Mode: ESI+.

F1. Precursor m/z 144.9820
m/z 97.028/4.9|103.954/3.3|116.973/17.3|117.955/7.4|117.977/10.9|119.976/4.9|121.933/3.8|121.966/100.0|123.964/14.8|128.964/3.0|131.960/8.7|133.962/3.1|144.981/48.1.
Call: Likely inorganic or metal-containing ion. Confidence 0.80. Retention time: 781 s.

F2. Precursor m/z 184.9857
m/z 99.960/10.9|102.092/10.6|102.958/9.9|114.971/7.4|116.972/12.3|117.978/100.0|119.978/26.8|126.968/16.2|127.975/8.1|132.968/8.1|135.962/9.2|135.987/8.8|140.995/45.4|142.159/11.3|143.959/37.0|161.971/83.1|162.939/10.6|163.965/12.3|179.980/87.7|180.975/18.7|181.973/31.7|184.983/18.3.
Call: Likely inorganic or metal-containing ion. Confidence 0.80. Retention time: 762 s.

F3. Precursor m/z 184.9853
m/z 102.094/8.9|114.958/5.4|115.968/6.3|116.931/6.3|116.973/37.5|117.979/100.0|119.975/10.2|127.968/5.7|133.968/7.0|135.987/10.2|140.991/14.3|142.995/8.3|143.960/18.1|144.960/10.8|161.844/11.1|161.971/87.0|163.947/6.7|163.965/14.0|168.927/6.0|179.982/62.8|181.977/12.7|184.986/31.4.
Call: Likely inorganic or metal-containing ion. Confidence 0.80. Retention time: 763 s.

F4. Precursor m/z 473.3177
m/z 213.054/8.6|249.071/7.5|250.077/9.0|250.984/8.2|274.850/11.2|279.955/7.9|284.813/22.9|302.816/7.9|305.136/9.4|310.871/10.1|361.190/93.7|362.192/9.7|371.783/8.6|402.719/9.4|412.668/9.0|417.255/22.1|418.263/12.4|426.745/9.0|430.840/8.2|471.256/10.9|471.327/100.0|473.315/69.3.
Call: The ion is C29H46O3P+. A better scan would help confirm this. Retention time: 714 s.

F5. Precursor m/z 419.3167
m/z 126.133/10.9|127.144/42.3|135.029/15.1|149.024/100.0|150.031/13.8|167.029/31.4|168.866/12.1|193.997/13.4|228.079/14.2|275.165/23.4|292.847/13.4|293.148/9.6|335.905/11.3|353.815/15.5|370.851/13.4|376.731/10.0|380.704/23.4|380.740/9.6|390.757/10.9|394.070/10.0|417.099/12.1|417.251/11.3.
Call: C26H43O4+; most likely C26H42O4 as [M+H]+. No structure assigned. Some main peaks are unassigned, so the spectrum may be mixed. Retention time: 737 s.

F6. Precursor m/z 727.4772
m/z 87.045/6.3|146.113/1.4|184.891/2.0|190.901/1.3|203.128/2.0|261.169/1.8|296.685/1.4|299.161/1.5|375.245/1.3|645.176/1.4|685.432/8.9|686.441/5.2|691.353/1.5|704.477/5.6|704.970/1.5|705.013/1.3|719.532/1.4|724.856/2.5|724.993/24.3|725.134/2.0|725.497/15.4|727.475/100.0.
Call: Precursor loses C3H6 to 685.432. No confident formula. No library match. Retention time: 731 s.

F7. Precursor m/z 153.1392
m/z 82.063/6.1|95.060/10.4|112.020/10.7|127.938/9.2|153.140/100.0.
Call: Ion formula probably C9H17N2+. Retention time: 776 s.

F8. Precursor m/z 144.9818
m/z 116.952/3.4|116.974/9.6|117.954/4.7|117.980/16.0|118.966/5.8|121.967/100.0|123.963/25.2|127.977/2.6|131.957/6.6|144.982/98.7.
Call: Likely inorganic or metal-containing ion. Confidence 0.80. Retention time: 783 s.

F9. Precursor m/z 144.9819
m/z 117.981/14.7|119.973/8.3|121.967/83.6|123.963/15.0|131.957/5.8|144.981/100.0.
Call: Likely inorganic or metal-containing ion. Confidence 0.80. Retention time: 751 s.

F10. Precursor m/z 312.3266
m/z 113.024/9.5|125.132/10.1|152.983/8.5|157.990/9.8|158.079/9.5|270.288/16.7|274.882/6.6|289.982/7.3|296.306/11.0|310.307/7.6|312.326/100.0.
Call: Ion formula probably C20H42NO+. Retention time: 750 s.

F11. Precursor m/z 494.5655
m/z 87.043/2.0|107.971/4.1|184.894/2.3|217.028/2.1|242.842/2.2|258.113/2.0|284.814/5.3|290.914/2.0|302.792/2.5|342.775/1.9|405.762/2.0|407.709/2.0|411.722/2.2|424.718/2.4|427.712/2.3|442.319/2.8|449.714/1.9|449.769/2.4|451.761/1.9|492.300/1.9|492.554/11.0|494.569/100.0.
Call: Ion formula probably C34H72N+. Retention time: 724 s.

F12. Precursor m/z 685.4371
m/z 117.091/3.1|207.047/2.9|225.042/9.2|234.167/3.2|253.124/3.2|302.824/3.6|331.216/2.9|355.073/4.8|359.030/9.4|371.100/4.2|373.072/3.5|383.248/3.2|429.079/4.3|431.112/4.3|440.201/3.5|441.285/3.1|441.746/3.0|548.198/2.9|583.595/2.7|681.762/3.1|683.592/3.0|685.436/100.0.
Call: Ion formula probably C42H63NaO4P+. Another ion of the same compound would help confirm this. Retention time: 735 s.

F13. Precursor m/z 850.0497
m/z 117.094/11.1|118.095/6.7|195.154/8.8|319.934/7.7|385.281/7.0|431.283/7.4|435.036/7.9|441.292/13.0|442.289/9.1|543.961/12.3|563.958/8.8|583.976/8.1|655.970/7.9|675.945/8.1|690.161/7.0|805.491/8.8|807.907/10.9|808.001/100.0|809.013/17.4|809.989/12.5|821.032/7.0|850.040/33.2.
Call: Precursor loses C3H6 to 808.001. No confident formula. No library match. Retention time: 738 s.

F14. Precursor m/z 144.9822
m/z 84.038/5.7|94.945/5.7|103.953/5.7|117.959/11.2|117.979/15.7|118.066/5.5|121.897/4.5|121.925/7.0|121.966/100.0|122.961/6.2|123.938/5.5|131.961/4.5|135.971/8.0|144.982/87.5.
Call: Likely inorganic or metal-containing ion. A better scan would help confirm this. Confidence 0.72. Retention time: 750 s.

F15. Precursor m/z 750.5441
m/z 85.069/6.8|97.101/8.8 <C7H13+>|119.083/20.0|130.062/7.8|133.103/13.2|135.116/10.4 <C10H15+>|147.119/8.0|269.229/9.0|292.300/18.4 <C20H38N+>|296.820/7.2|305.283/7.2 <C21H37O+>|361.276/78.2 <C23H37O3+>|362.267/12.6|390.289/18.2|391.279/11.8|407.313/7.6|484.279/17.0|609.529/32.3 <C41H69O3+>|610.531/8.8|747.479/16.0|748.497/11.8|750.546/100.0 <precursor>.
Call: C43H77NO7P+; most likely C43H76NO7P as [M+H]+. No structure assigned. Confidence 0.98. Retention time: 721 s.

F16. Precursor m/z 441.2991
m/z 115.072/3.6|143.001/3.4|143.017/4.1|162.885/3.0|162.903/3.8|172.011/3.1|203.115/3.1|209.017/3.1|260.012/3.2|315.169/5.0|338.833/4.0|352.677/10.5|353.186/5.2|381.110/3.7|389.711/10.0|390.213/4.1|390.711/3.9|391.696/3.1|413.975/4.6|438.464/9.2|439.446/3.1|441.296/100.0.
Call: The ion is C26H42NaO4+. Another ion of the same compound would help confirm this. Retention time: 738 s.

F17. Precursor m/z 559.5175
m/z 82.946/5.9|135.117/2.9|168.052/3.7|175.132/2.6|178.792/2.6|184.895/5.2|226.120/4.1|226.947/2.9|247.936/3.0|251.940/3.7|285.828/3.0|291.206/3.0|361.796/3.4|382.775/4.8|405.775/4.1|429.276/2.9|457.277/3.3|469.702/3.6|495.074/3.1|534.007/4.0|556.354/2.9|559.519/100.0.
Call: Ion formula probably C34H68N2NaO2+. Another ion of the same compound would help confirm this. Retention time: 716 s.

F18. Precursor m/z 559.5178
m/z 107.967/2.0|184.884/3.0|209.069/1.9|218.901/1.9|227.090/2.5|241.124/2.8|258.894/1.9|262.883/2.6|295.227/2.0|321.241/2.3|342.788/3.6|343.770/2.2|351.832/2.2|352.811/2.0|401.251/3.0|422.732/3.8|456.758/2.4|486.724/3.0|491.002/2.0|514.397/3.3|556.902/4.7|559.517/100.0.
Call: Ion formula probably C34H68N2NaO2+. Another ion of the same compound would help confirm this. Retention time: 717 s.

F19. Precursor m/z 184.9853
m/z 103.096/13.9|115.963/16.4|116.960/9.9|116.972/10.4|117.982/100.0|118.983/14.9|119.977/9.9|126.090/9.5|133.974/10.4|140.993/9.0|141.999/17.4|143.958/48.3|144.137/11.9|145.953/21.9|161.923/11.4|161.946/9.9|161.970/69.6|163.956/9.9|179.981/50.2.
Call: Likely inorganic or metal-containing ion. Confidence 0.80. Retention time: 727 s.

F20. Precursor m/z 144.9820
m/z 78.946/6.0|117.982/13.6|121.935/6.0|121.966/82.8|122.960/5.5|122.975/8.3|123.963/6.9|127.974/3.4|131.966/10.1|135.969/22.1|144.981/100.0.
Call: Likely inorganic or metal-containing ion. Confidence 0.80. Retention time: 753 s.

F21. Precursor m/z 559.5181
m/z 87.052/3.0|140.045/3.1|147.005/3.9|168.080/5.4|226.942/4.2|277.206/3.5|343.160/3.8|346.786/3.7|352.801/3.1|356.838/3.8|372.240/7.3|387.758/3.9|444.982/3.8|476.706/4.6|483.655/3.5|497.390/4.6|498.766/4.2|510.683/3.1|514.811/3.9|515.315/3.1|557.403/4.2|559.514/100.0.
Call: Ion formula probably C34H68N2NaO2+. Another ion of the same compound would help confirm this. Retention time: 714 s.

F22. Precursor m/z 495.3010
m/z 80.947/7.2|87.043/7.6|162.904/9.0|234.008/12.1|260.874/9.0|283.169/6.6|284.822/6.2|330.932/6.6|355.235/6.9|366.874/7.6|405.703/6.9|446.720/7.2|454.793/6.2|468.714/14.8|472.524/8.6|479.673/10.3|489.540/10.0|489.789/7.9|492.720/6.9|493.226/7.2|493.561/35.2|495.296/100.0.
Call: The ion is C29H45NaO3P+. Another ion of the same compound would help confirm this. Retention time: 714 s.

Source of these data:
Organism: Mus musculus
Mass spectrometer: Bruker impact HD (Q-TOF)
Material: urine
Time: embryonic day 17.5
Title: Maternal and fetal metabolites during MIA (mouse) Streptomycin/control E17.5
